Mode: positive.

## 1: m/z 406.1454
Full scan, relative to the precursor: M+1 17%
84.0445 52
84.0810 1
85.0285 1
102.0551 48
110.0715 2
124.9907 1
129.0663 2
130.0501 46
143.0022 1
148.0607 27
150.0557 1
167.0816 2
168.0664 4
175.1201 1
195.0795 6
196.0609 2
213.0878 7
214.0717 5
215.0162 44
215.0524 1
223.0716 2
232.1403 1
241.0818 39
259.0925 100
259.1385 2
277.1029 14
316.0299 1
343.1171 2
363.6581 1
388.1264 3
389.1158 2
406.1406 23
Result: Tentatively NC(CCC(=O)NC(CCC(=O)O)C(=O)NC(CCC(=O)O)C(=O)O)C(=O)O or a related isomer (C15H23N3O10, [M+H]+). Class: Carboxylic acids and derivatives. Retention 1.2 min. Energy setting: 32.
Peak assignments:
m/z 84.0445 C4H6NO+
m/z 102.0551 C4H8NO2+
m/z 130.0501 C5H8NO3+
m/z 148.0607 C5H10NO4+
m/z 213.0878 C9H13N2O4+
m/z 214.0717 C9H12NO5+
m/z 241.0818 C10H13N2O5+
m/z 259.0925 C10H15N2O6+
m/z 277.1029 C10H17N2O7+
Structure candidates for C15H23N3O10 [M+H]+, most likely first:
H-gamma-Glu-gamma-Glu-Glu-OH, NC(CCC(=O)NC(CCC(=O)NC(CCC(=O)O)C(=O)O)C(=O)O)C(=O)O 18%
NC(CCC(=O)NC(CCC(=O)O)C(=O)NC(CCC(=O)O)C(=O)O)C(=O)O 12%
H-Glu-Glu-Glu-OH, NC(CCC(=O)O)C(=O)NC(CCC(=O)O)C(=O)NC(CCC(=O)O)C(=O)O 12%
something else 58%

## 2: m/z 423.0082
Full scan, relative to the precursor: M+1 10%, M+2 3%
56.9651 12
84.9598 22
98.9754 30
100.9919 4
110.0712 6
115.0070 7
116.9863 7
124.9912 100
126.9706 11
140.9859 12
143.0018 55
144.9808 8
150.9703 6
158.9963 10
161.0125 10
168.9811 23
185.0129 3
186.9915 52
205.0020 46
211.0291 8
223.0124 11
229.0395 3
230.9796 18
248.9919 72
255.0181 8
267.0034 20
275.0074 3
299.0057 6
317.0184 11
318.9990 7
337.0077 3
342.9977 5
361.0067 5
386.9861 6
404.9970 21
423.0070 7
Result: Likely calcium adduct ion: CaC13H14NO11Na+. Retention 1.2 min. Energy setting: 32.

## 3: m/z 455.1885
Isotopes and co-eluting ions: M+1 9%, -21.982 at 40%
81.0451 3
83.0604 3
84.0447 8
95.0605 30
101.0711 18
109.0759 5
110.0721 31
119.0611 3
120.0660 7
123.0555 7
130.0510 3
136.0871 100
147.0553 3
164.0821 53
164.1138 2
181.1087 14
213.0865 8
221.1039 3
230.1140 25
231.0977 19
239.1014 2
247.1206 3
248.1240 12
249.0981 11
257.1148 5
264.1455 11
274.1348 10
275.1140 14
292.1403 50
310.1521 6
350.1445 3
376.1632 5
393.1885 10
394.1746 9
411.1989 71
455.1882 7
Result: Best ion formula, uncertain: C18H27N6O8+. Retention 1.2 min. Energy setting: 32.
Peak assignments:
m/z 84.0447 C4H6NO+
m/z 95.0605 C5H7N2+
m/z 101.0711 C4H9N2O+
m/z 109.0759 C6H9N2+
m/z 110.0721 C5H8N3+
m/z 120.0660 C4H10NO3+
m/z 123.0555 C6H7N2O+
m/z 136.0871 C7H10N3+
m/z 164.0821 C8H10N3O+
m/z 181.1087 C8H13N4O+
m/z 213.0865 C9H13N2O4+
m/z 230.1140 C9H16N3O4+
m/z 231.0977 C9H15N2O5+
m/z 248.1240 C9H18N3O5+
m/z 257.1148 C12H13N6O+
m/z 264.1455 C12H18N5O2+
m/z 275.1140 C13H15N4O3+
m/z 310.1521 C13H20N5O4+
m/z 376.1632 C17H22N5O5+
m/z 393.1885 C17H25N6O5+
m/z 411.1989 C17H27N6O6+
m/z 455.1882 C18H27N6O8+ (precursor)

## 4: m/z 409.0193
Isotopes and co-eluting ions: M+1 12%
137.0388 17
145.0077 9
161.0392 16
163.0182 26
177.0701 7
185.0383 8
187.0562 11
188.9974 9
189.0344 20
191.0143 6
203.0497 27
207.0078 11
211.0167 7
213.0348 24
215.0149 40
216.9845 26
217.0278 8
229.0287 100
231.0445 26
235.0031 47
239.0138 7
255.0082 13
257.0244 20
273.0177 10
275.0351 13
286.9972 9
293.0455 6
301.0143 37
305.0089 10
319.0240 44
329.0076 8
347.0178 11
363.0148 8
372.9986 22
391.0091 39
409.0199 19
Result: Reads as metal adduct ion. Retention 1.2 min. Energy setting: 32.

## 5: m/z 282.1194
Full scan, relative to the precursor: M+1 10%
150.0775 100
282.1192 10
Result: Composition C11H16N5O4+; not identified further. A better scan would help confirm this. Retention 1.2 min. Energy setting: 32.
Peak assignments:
m/z 150.0775 C6H8N5+
m/z 282.1192 C11H16N5O4+ (precursor)

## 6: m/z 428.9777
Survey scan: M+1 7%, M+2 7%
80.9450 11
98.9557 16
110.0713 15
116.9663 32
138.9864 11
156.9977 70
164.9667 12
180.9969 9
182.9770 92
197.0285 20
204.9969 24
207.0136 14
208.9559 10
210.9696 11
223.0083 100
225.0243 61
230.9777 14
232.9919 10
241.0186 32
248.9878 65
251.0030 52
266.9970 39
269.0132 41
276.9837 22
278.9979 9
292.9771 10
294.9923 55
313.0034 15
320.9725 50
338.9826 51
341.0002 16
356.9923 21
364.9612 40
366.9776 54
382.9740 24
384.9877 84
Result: Precursor loses CO2 to 384.9877, CH2O2 + H2O to 364.9612. Fragments with one fitting formula: 110.0713 C5H8N3+. Often a marker: 110.0713 (histidine immonium); isomers are possible. Tentative formulas, best first: C15H11O11P2+ 0.13. Retention 1.2 min. Energy setting: 32.

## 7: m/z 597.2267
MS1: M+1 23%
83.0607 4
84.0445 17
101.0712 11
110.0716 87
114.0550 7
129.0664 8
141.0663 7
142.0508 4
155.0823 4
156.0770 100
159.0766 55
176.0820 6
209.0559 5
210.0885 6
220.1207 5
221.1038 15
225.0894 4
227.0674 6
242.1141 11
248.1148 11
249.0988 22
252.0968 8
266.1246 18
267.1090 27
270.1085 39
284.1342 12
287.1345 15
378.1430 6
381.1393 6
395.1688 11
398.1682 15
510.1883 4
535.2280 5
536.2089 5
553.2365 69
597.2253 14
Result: Precursor loses CO2 to 553.2365. Fragments with one fitting formula: 159.0766 C6H11N2O3+, 156.0770 C6H10N3O2+, 141.0663 C6H9N2O2+, 129.0664 C5H9N2O2+, 114.0550 C5H8NO2+, 110.0716 C5H8N3+, 101.0712 C4H9N2O+, 84.0445 C4H6NO+. Often a marker: 110.0716 (histidine immonium), 84.0445 (glutamate or glutamine fragment); isomers are possible. Retention 1.2 min. Energy setting: 32.

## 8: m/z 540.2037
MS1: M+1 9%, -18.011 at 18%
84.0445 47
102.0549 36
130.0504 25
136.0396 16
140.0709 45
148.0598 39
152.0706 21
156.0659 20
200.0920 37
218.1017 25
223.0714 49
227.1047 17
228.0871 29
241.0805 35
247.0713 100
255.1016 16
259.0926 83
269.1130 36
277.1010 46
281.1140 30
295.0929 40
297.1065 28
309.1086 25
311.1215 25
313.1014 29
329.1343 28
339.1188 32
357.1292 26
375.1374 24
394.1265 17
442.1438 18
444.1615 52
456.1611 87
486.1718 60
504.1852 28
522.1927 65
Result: Precursor loses H2O to 522.1927, 3 H2O to 486.1718. Fragments with one fitting formula: 156.0659 C7H10NO3+, 152.0706 C8H10NO2+, 140.0709 C7H10NO2+, 130.0504 C5H8NO3+, 102.0549 C4H8NO2+, 84.0445 C4H6NO+. Often a marker: 84.0445 (glutamate or glutamine fragment); isomers are possible. Retention 1.2 min. Energy setting: 32.

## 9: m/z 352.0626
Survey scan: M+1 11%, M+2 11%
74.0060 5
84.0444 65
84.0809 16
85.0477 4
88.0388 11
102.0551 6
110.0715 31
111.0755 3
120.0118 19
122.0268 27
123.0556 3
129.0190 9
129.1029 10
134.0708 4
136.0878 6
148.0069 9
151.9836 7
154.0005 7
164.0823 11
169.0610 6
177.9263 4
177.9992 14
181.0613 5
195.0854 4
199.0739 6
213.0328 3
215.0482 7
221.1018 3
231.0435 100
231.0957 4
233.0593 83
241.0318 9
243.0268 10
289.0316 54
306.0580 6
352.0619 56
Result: C11H18N3O6S2+; most likely C11H17N3O6S2 as [M+H]+. No structure assigned. Retention 1.2 min. Energy setting: 32.
Peak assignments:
m/z 74.0060 C2H4NS+
m/z 84.0444 C4H6NO+
m/z 84.0809 C5H10N+
m/z 88.0388 C3H6NO2+
m/z 102.0551 C4H8NO2+
m/z 110.0715 C5H8N3+
m/z 120.0118 C3H6NO2S+
m/z 122.0268 C3H8NO2S+
m/z 129.0190 C5H5O4+
m/z 129.1029 C6H13N2O+
m/z 134.0708 C7H8N3+
m/z 136.0878 C7H10N3+
m/z 148.0069 C4H6NO3S+
m/z 151.9836 C3H6NO2S2+
m/z 164.0823 C8H10N3O+
m/z 169.0610 C7H9N2O3+
m/z 177.9992 C5H8NO2S2+
m/z 181.0613 C8H9N2O3+
m/z 199.0739 C5H15N2O4S+
m/z 215.0482 C8H11N2O3S+
m/z 231.0435 C8H11N2O4S+
m/z 233.0593 C8H13N2O4S+
m/z 241.0318 C6H13N2O4S2+
m/z 243.0268 C9H11N2O2S2+
m/z 289.0316 C10H13N2O4S2+
m/z 306.0580 C10H16N3O4S2+
m/z 352.0619 C11H18N3O6S2+ (precursor)

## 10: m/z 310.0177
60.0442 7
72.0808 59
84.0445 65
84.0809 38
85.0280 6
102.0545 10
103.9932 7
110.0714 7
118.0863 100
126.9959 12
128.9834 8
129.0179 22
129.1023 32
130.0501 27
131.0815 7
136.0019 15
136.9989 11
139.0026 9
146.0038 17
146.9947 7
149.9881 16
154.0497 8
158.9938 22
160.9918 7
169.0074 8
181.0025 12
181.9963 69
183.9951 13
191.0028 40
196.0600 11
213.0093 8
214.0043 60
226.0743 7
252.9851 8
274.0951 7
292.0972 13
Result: Fragments with one fitting formula: 154.0497 C7H8NO3+, 102.0545 C4H8NO2+, 85.0280 C4H5O2+, 84.0809 C5H10N+, 84.0445 C4H6NO+, 72.0808 C4H10N+, 60.0442 C2H6NO+. Often a marker: 84.0809 (lysine or pipecolate immonium), 84.0445 (glutamate or glutamine fragment); isomers are possible. The spectrum may be mixed. Retention 1.2 min. Energy setting: 32.

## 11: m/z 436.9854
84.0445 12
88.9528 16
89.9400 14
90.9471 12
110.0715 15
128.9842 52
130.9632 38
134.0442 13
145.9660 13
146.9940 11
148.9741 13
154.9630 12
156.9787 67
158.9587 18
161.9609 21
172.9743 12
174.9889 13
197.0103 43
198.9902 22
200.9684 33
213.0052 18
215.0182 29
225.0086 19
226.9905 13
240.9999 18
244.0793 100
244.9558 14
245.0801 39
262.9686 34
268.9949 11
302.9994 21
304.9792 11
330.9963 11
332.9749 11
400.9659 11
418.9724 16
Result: Reads as inorganic or metal-containing ion. Retention 1.2 min. Energy setting: 32.

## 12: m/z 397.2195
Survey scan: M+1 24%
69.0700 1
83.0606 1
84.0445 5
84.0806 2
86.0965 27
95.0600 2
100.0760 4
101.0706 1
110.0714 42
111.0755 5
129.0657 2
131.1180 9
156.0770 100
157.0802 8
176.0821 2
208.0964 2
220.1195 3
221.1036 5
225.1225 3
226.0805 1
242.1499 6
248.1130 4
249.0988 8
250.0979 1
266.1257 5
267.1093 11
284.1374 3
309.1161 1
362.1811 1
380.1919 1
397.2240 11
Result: Tentatively CCC(C)C(N)C(=O)NC(CCC(N)=O)C(=O)NC(Cc1cnc[nH]1)C(=O)O or a related isomer (C17H28N6O5, [M+H]+). Retention 1.2 min. Energy setting: 32.
Peak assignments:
m/z 84.0445 C4H6NO+
m/z 86.0965 C5H12N+
m/z 100.0760 C5H10NO+
m/z 110.0714 C5H8N3+
m/z 131.1180 C6H15N2O+
m/z 156.0770 C6H10N3O2+
m/z 221.1036 C10H13N4O2+
m/z 242.1499 C11H20N3O3+
m/z 249.0988 C11H13N4O3+
m/z 266.1257 C11H16N5O3+
m/z 267.1093 C11H15N4O4+
m/z 397.2240 C17H29N6O5+ (precursor)
Structure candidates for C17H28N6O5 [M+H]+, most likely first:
CCC(C)C(N)C(=O)NC(CCC(N)=O)C(=O)NC(Cc1cnc[nH]1)C(=O)O 13%
something else 87%

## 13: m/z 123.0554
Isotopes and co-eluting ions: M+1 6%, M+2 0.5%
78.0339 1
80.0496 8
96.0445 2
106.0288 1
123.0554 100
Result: Likely Nicotinamide, NC(=O)c1cccnc1 (C6H6N2O, [M+H]+). Retention 1.3 min. Energy setting: 32.
Peak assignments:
m/z 78.0339 C5H4N+
m/z 80.0496 C5H6N+
m/z 96.0445 C5H6NO+
m/z 106.0288 C6H4NO+
m/z 123.0554 C6H7N2O+ (precursor)
Structure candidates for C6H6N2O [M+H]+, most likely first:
Nicotinamide, NC(=O)c1cccnc1 90%
something else 10%

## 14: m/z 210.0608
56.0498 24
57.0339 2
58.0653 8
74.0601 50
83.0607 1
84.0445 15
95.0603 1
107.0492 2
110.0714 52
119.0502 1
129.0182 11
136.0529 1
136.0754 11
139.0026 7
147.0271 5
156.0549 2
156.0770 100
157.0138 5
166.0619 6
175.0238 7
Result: Composition C6H12NO7+; not identified further. Some main peaks are unassigned, so the spectrum may be mixed. The spectrum may be mixed. Retention 1.3 min. Energy setting: 32.

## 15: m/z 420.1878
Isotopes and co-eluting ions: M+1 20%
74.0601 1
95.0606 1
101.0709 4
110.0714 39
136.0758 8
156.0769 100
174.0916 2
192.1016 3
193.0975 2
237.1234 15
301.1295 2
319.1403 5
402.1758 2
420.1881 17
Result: Tentatively CC(O)C(N)C(=O)NC(Cc1ccc(O)cc1)C(=O)NC(Cc1cnc[nH]1)C(=O)O or a related isomer (C19H25N5O6, [M+H]+). Class: Polypeptides. Retention 1.3 min. Energy setting: 32.
Peak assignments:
m/z 110.0714 C5H8N3+
m/z 136.0758 C8H10NO+
m/z 156.0769 C6H10N3O2+
m/z 237.1234 C12H17N2O3+
m/z 319.1403 C15H19N4O4+
m/z 420.1881 C19H26N5O6+ (precursor)
Structure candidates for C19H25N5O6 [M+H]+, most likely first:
CC(O)C(N)C(=O)NC(Cc1ccc(O)cc1)C(=O)NC(Cc1cnc[nH]1)C(=O)O 53%
something else 47%

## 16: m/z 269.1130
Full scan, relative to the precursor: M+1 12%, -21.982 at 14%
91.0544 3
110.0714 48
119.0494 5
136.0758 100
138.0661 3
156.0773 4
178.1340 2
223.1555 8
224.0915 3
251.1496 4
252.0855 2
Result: Best ion formula, uncertain: C12H17N2O5+. Another ion of the same compound would help confirm this. Retention 1.3 min. Energy setting: 32.
Peak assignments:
m/z 119.0494 C8H7O+
m/z 136.0758 C8H10NO+

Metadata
Organism or sample type: Homo sapiens
Mass spectrometer: Thermo Q Exactive HF-X Orbitrap
Sample metadata: material: seminal plasma; clinical group: low semen quality; birth outcome: Not-live birth; chromatography: Reversed phase; Acquity UPLC HSS T3 C18 (100 x 2.1mm, 1.8um); seminal quality: LSQ
Study: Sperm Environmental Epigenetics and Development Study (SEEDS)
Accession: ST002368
